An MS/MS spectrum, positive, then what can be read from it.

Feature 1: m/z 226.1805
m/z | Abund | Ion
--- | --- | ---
70.066 | 161 | C4H8N+
87.044 | 545 | C4H7O2+
91.054 | 148 | C7H7+
98.060 | 999 | C5H8NO+
98.976 | 155 | 
105.071 | 117 | C8H9+
107.084 | 116 | 
116.070 | 286 | C5H10NO2+
123.079 | 165 | 
133.100 | 159 | 
151.113 | 119 | C10H15O+ (C3H9NO lost)
165.139 | 114 | 
222.992 | 131 | 
226.181 | 340 | C13H24NO2+ precursor
Interpretation: Best ion formula, uncertain: C13H24NO2+. Retention time: 225 s.

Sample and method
Organism: Homo sapiens
Mass spectrometer: maXis
Study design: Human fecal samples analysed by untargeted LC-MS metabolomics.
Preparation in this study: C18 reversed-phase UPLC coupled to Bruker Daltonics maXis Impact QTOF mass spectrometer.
Method: C18 reversed-phase UPLC, Bruker maXis Impact QTOF
Material: feces
Project: ONR - Human- QTOF
